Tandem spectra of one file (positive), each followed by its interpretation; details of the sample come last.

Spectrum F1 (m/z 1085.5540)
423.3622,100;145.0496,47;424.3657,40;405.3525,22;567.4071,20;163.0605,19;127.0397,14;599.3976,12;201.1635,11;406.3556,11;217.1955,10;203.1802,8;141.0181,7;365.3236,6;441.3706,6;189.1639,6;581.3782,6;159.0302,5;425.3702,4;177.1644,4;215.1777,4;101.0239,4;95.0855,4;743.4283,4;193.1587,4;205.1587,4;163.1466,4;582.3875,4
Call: [M+H]+ of C54H84O22; a weak lead is CC1=C(O)C(=O)CC(OC2CC(C)(C)CC3C4=CCC5C6(C)CCC(OC7OC(C(=O)O)C(O)C(O)C7OC7OC(CO)C(O)C(O)C7OC7OC(CO)C(O)C(O)C7O)C(C)(CO)C6CCC5(C)C4(C)CCC23C)O1 or something close to it. Class: Prenol lipids. Retention 5.6 min.
Structure candidates for C54H84O22 [M+H]+, most likely first: CC1=C(O)C(=O)CC(OC2CC(C)(C)CC3C4=CCC5C6(C)CCC(OC7OC(C(=O)O)C(O)C(O)C7OC7OC(CO)C(O)C(O)C7OC7OC(CO)C(O)C(O)C7O)C(C)(CO)C6CCC5(C)C4(C)CCC23C)O1, p=69% | CC1=C(O)C(=O)CC(OC23CCC(C)(C)CC2C2=CCC4C5(C)CCC(OC6OC(C(=O)O)C(O)C(O)C6OC6OC(CO)C(O)C(O)C6OC6OC(CO)C(O)C(O)C6O)C(C)(CO)C5CCC4(C)C2(C)CC3C)O1, p=7% | other, p=24%
Peak assignments: m/z 599.3976 C36H55O7+ | m/z 423.3622 C30H47O+ | m/z 405.3525 C30H45+ | m/z 217.1955 C16H25+ | m/z 203.1802 C15H23+ | m/z 201.1635 C15H21+ | m/z 189.1639 C14H21+ | m/z 177.1644 C13H21+ | m/z 163.0605 C6H11O5+ | m/z 145.0496 C6H9O4+ | m/z 141.0181 C6H5O4+ | m/z 127.0397 C6H7O3+ | m/z 101.0239 C4H5O3+ | m/z 95.0855 C7H11+

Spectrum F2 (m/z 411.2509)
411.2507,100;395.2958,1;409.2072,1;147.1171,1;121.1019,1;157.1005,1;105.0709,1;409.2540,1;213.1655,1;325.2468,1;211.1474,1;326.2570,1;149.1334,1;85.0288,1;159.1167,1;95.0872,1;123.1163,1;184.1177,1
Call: Tentative composition C24H36NaO4+. Retention 5.8 min.

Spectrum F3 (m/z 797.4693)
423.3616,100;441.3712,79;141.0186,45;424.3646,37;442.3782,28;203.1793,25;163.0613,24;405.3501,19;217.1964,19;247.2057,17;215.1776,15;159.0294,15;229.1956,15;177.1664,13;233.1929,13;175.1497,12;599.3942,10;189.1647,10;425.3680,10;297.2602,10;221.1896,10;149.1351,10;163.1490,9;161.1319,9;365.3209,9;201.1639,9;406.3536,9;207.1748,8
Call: [M+H]+ of C42H68O14; a weak lead is Soyasaponin III, CC1(C)CC(O)C2(C)CCC3(C)C(=CCC4C5(C)CCC(OC6OC(C(=O)O)C(O)C(O)C6OC6OC(CO)C(O)C(O)C6O)C(C)(CO)C5CCC43C)C2C1 or something close to it. Class: Prenol lipids. Retention 5.5 min.
Structure candidates for C42H68O14 [M+H]+, most likely first: Soyasaponin III, CC1(C)CC(O)C2(C)CCC3(C)C(=CCC4C5(C)CCC(OC6OC(C(=O)O)C(O)C(O)C6OC6OC(CO)C(O)C(O)C6O)C(C)(CO)C5CCC43C)C2C1, p=68% | CC1(C)CC2C3=CCC4C5(C)CCC(OC6OC(C(=O)O)C(O)C(O)C6OC6OC(CO)C(O)C(O)C6O)C(C)(CO)C5CCC4(C)C3(C)CCC2(C)CC1O, p=7% | other, p=25%
Peak assignments: m/z 599.3942 C36H55O7+ | m/z 423.3616 C30H47O+ | m/z 365.3209 C27H41+ | m/z 247.2057 C17H27O+ | m/z 229.1956 C17H25+ | m/z 221.1896 C15H25O+ | m/z 217.1964 C16H25+ | m/z 207.1748 C14H23O+ | m/z 203.1793 C15H23+ | m/z 201.1639 C15H21+ | m/z 189.1647 C14H21+ | m/z 163.1490 C12H19+ | m/z 163.0613 C6H11O5+ | m/z 161.1319 C12H17+ | m/z 159.0294 C6H7O5+ | m/z 141.0186 C6H5O4+

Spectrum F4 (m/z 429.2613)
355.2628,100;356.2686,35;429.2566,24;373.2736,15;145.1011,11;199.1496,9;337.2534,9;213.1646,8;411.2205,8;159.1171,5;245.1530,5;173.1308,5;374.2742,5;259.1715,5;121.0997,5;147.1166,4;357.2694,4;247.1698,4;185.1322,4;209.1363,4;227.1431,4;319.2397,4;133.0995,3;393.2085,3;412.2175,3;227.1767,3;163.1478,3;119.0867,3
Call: [M+Na]+ of C24H38O5; a weak lead is 3-Dehydrocholic acid, CC(CCC(=O)O)C1CCC2C3C(O)CC4CC(=O)CCC4(C)C3CC(O)C12C or something close to it. This scan alone may not settle the call. Retention 5.3 min.
Structure candidates for C24H38O5 [M+Na]+, most likely first: 3-Dehydrocholic acid, CC(CCC(=O)O)C1CCC2C3C(O)CC4CC(=O)CCC4(C)C3CC(O)C12C, p=32% | CC(CCC(=O)O)C1CCC2C3CCC4CC(O)CC(=O)C4(C)C3CC(O)C12C, p=3% | CC(CCC(=O)O)C1CC(O)C2=C3CCC4CC(O)CCC4(C)C3CC(O)C21C, p=3% | other, p=62%
Peak assignments: m/z 355.2628 C24H35O2+ (H3NaO3 lost) | m/z 337.2534 C24H33O+ (H5NaO4 lost) | m/z 247.1698 C16H23O2+ | m/z 245.1530 C16H21O2+ | m/z 213.1646 C16H21+ | m/z 159.1171 C12H15+ | m/z 147.1166 C11H15+ | m/z 145.1011 C11H13+

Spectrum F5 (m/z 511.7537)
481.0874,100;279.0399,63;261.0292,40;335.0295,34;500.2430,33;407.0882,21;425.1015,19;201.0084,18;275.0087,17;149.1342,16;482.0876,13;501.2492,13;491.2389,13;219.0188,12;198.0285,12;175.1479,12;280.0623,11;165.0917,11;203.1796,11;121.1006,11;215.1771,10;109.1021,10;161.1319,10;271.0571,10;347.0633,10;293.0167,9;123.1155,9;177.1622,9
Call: Fragments with one fitting formula: 165.0917 C10H13O2+. No confident formula. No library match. Retention 5.4 min.

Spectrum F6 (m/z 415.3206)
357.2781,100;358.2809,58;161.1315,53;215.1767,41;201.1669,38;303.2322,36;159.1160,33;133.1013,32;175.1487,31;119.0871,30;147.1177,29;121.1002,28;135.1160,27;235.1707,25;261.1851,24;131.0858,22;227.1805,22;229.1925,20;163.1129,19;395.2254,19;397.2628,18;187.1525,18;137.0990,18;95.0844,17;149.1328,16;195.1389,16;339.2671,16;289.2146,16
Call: Composition C27H43O3+; not identified further. This scan alone may not settle the call. Retention 5.7 min.

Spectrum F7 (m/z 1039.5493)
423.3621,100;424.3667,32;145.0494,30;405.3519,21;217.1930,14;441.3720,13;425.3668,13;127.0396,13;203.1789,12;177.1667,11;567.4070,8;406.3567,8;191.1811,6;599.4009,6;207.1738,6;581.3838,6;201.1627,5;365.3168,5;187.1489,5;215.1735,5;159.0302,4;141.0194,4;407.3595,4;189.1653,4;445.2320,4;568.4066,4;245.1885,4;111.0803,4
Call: Likely 3-Rha(1-2)Ara(1-2)GluA-22-DDMP Soyasaponenol B (NMR), CC1=C(O)C(=O)CC(OC2CC(C)(C)CC3C4=CCC5C6(C)CCC(OC7OC(C(=O)O)C(O)C(O)C7OC7OCC(O)C(O)C7OC7OC(C)C(O)C(O)C7O)C(C)(CO)C6CCC5(C)C4(C)CCC23C)O1 or a close isomer (C53H82O20, [M+H]+). Class: Organooxygen compounds. Retention 5.8 min.
Structure candidates for C53H82O20 [M+H]+, most likely first: 3-Rha(1-2)Ara(1-2)GluA-22-DDMP Soyasaponenol B (NMR), CC1=C(O)C(=O)CC(OC2CC(C)(C)CC3C4=CCC5C6(C)CCC(OC7OC(C(=O)O)C(O)C(O)C7OC7OCC(O)C(O)C7OC7OC(C)C(O)C(O)C7O)C(C)(CO)C6CCC5(C)C4(C)CCC23C)O1, p=78% | other, p=22%
Peak assignments: m/z 599.4009 C29H59O12+ | m/z 581.3838 C36H53O6+ | m/z 441.3720 C30H49O2+ | m/z 423.3621 C30H47O+ | m/z 405.3519 C30H45+ | m/z 207.1738 C14H23O+ | m/z 203.1789 C15H23+ | m/z 187.1489 C14H19+ | m/z 145.0494 C6H9O4+ | m/z 141.0194 C6H5O4+ | m/z 127.0396 C6H7O3+

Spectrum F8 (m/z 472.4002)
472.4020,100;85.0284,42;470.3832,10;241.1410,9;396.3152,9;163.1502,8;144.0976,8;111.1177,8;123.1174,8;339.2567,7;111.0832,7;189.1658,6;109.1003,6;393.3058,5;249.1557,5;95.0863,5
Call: Tentative composition C27H54NO5+. Retention 6.0 min.

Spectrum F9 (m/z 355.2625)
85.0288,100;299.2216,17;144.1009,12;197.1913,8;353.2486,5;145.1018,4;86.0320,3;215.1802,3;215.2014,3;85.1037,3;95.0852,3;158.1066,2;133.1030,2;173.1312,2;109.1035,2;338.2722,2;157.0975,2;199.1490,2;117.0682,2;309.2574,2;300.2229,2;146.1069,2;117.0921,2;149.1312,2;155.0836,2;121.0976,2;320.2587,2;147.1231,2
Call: Tentative composition C24H35O2+. May be an in-source fragment. Retention 5.8 min.
Peak assignments: m/z 85.0288 C4H5O2+

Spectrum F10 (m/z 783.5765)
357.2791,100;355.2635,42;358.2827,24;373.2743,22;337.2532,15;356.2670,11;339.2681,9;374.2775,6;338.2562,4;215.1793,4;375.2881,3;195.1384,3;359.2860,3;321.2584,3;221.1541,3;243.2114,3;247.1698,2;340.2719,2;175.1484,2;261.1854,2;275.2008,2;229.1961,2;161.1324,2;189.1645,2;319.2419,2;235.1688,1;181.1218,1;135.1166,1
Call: [M+H]+ of C48H78O8; a weak lead is CC(CCC(=O)O)C1CCC2C3C(O)CC4CC(OC(=O)CCC(C)C5CCC6C7C(O)CC8CC(O)CCC8(C)C7CC(O)C56C)CCC4(C)C3CCC12C or something close to it. Retention 6.1 min.
Structure candidates for C48H78O8 [M+H]+, most likely first: CC(CCC(=O)O)C1CCC2C3C(O)CC4CC(OC(=O)CCC(C)C5CCC6C7C(O)CC8CC(O)CCC8(C)C7CC(O)C56C)CCC4(C)C3CCC12C, p=38% | CC(CCC(=O)OC1CCC2(C)C(C1)CC(O)C1C2CC(O)C2(C)C(C(C)CCC(=O)O)CCC12)C1CCC2C3CCC4CC(O)CCC4(C)C3CC(O)C12C, p=10% | CC(CCC(=O)OC1CCC2(C)C(C1)CC(O)C1C2CC(O)C2(C)C(C(C)CCC(=O)O)CCC12)C1CCC2C3C(O)CC4CC(O)CCC4(C)C3CCC12C, p=7% | other, p=45%
Peak assignments: m/z 373.2743 C24H37O3+ | m/z 357.2791 C24H37O2+ | m/z 355.2635 C24H35O2+ | m/z 339.2681 C24H35O+ | m/z 337.2532 C24H33O+

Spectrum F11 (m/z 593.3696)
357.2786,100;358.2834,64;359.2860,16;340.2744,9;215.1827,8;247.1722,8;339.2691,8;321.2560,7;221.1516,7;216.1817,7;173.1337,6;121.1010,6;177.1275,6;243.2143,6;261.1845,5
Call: Tentative composition C33H53O9+. This scan alone may not settle the call. Retention 6.1 min.
Peak assignments: m/z 357.2786 C24H37O2+ | m/z 339.2691 C24H35O+ | m/z 261.1845 C17H25O2+ | m/z 177.1275 C12H17O+ | m/z 173.1337 C13H17+ | m/z 121.1010 C9H13+

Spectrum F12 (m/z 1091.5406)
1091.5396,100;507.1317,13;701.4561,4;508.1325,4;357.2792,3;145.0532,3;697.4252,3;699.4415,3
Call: [M+Na]+ of C54H84O21; a weak lead is Soyasaponin bg, CC1=C(O)C(=O)CC(OC2CC(C)(C)CC3C4=CCC5C6(C)CCC(OC7OC(C(=O)O)C(O)C(O)C7OC7OC(CO)C(O)C(O)C7OC7OC(C)C(O)C(O)C7O)C(C)(CO)C6CCC5(C)C4(C)CCC23C)O1 or something close to it. Retention 5.7 min.
Structure candidates for C54H84O21 [M+Na]+, most likely first: Soyasaponin bg, CC1=C(O)C(=O)CC(OC2CC(C)(C)CC3C4=CCC5C6(C)CCC(OC7OC(C(=O)O)C(O)C(O)C7OC7OC(CO)C(O)C(O)C7OC7OC(C)C(O)C(O)C7O)C(C)(CO)C6CCC5(C)C4(C)CCC23C)O1, p=28% | other, p=72%
Peak assignments: m/z 1091.5396 C54H84NaO21+ (precursor) | m/z 507.1317 C18H28NaO15+ | m/z 357.2792 C24H37O2+

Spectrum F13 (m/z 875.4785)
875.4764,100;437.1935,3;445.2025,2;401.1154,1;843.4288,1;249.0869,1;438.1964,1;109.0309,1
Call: Ion C45H72NaO15+, likely [M+Na]+ of C45H72O15; structure open. Class: Prenol lipids. Another ion of the same compound would help confirm this. Retention 5.9 min.
Peak assignments: m/z 875.4764 C45H72NaO15+ (precursor) | m/z 445.2025 C28H29O5+ | m/z 437.1935 C24H30NaO6+

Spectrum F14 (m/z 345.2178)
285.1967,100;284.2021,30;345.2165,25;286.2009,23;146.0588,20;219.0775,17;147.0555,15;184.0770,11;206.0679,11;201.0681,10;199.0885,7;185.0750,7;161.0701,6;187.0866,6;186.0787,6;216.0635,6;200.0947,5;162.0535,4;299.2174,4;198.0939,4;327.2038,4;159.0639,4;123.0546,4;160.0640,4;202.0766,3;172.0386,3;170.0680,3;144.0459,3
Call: Losses from the precursor: C2H4O2 to 285.1967. Tentative formulas, best first: C20H29N2O3+ 0.70. The first would be C20H28N2O3 as [M+H]+. Assuming C20H29N2O3+: main product ions: 285.1967 C18H25N2O+, 284.2021 C19H26NO+, 219.0775 C11H11N2O3+, 187.0866 C11H11N2O+, 147.0555 C8H7N2O+. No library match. Retention 5.4 min.

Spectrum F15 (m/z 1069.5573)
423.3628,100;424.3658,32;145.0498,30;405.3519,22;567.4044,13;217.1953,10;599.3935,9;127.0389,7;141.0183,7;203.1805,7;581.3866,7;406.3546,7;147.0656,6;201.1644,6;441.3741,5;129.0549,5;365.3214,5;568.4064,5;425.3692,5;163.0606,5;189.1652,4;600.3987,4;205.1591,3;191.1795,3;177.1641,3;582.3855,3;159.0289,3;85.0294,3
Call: Likely Soyasaponin bg, CC1=C(O)C(=O)CC(OC2CC(C)(C)CC3C4=CCC5C6(C)CCC(OC7OC(C(=O)O)C(O)C(O)C7OC7OC(CO)C(O)C(O)C7OC7OC(C)C(O)C(O)C7O)C(C)(CO)C6CCC5(C)C4(C)CCC23C)O1 or a close isomer (C54H84O21, [M+H]+). Retention 5.7 min.
Structure candidates for C54H84O21 [M+H]+, most likely first: Soyasaponin bg, CC1=C(O)C(=O)CC(OC2CC(C)(C)CC3C4=CCC5C6(C)CCC(OC7OC(C(=O)O)C(O)C(O)C7OC7OC(CO)C(O)C(O)C7OC7OC(C)C(O)C(O)C7O)C(C)(CO)C6CCC5(C)C4(C)CCC23C)O1, p=72% | other, p=28%
Peak assignments: m/z 599.3935 C36H55O7+ | m/z 441.3741 C30H49O2+ | m/z 423.3628 C30H47O+ | m/z 405.3519 C30H45+ | m/z 365.3214 C27H41+ | m/z 217.1953 C16H25+ | m/z 203.1805 C15H23+ | m/z 201.1644 C15H21+ | m/z 163.0606 C6H11O5+ | m/z 147.0656 C6H11O4+ | m/z 145.0498 C6H9O4+ | m/z 141.0183 C6H5O4+ | m/z 129.0549 C6H9O3+ | m/z 127.0389 C6H7O3+

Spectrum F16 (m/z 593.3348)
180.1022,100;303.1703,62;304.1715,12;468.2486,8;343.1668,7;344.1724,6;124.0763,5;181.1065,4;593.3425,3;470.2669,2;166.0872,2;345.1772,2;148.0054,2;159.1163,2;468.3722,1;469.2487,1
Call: Tentatively Urobilinogen, CCC1=C(C)C(Cc2[nH]c(Cc3[nH]c(CC4NC(=O)C(C)=C4CC)c(C)c3CCC(=O)O)c(CCC(=O)O)c2C)NC1=O (C33H44N4O6, [M+H]+). Class: Tetrapyrroles and derivatives. Retention 5.5 min.
Structure candidates for C33H44N4O6 [M+H]+, most likely first: Urobilinogen, CCC1=C(C)C(Cc2[nH]c(Cc3[nH]c(CC4NC(=O)C(C)=C4CC)c(C)c3CCC(=O)O)c(CCC(=O)O)c2C)NC1=O, p=65% | CCC1=C(C)C(Cc2[nH]c(Cc3[nH]c(CC4NC(=O)C(CC)=C4C)c(C)c3CCC(=O)O)c(CCC(=O)O)c2C)NC1=O, p=6% | other, p=29%
Peak assignments: m/z 468.2486 C26H34N3O5+ | m/z 343.1668 C19H23N2O4+ | m/z 303.1703 C17H23N2O3+ | m/z 180.1022 C10H14NO2+ | m/z 124.0763 C7H10NO+

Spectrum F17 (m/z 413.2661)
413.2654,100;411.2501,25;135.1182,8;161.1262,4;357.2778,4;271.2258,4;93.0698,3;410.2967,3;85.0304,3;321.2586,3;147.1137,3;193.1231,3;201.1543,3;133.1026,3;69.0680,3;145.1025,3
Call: Ion C24H38NaO4+, likely [M+Na]+ of C24H38O4; structure open. Retention 5.6 min.

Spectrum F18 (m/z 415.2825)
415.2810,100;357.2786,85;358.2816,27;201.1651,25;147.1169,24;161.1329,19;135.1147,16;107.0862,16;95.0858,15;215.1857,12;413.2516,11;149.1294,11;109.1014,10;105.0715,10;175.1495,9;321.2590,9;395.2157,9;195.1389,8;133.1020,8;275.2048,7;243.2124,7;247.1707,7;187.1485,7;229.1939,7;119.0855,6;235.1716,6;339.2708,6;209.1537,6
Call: Likely ChenoDeoxyCholic acid, CC(CCC(=O)O)C1CCC2C3C(O)CC4CC(O)CCC4(C)C3CCC12C or a close isomer (C24H40O4, [M+Na]+). Class: Steroids and steroid derivatives. Retention 5.7 min.
Structure candidates for C24H40O4 [M+Na]+, most likely first: Deoxycholic acid, CC(CCC(=O)O)C1CCC2C3CCC4CC(O)CCC4(C)C3CC(O)C12C, p=30% | ChenoDeoxyCholic acid, CC(CCC(=O)O)C1CCC2C3C(O)CC4CC(O)CCC4(C)C3CCC12C, p=8% | CC(CCC(=O)O)C1CCC2C3CCC4CC(O)CCC4(C)C3C(O)CC12C, p=5% | CC(CCC(=O)O)C1CC(O)C2C3CCC4CC(O)CCC4(C)C3CCC12C, p=3% | other, p=54%
Peak assignments: m/z 415.2810 C24H40NaO4+ (precursor) | m/z 357.2786 C24H37O2+ (H3NaO2 lost) | m/z 321.2590 C24H33+ (H7NaO4 lost) | m/z 247.1707 C16H23O2+ | m/z 209.1537 C13H21O2+ | m/z 201.1651 C15H21+ | m/z 195.1389 C12H19O2+ | m/z 187.1485 C14H19+ | m/z 161.1329 C12H17+ | m/z 147.1169 C11H15+ | m/z 133.1020 C10H13+ | m/z 119.0855 C9H11+ | m/z 109.1014 C8H13+ | m/z 107.0862 C8H11+ | m/z 95.0858 C7H11+

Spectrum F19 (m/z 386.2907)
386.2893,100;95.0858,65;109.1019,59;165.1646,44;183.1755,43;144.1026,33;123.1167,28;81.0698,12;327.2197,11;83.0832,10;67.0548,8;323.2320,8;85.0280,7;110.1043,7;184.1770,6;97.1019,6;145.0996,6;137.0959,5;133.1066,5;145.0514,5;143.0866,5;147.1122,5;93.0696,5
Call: Ion C21H40NO5+, likely [M+H]+ of C21H39NO5; structure open. Retention 5.4 min.
Peak assignments: m/z 386.2893 C21H40NO5+ (precursor) | m/z 183.1755 C12H23O+ | m/z 165.1646 C12H21+ | m/z 144.1026 C7H14NO2+ | m/z 143.0866 C11H11+ | m/z 137.0959 C9H13O+ | m/z 123.1167 C9H15+ | m/z 109.1019 C8H13+ | m/z 97.1019 C7H13+ | m/z 95.0858 C7H11+ | m/z 93.0696 C7H9+ | m/z 85.0280 C4H5O2+ | m/z 81.0698 C6H9+ | m/z 67.0548 C5H7+

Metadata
Species: Acinonyx jubatus
Acquired on: maXis
Health: healthy
Material: feces
Title: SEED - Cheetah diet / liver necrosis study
Keywords: cheetah, liver, diet, food, fecal
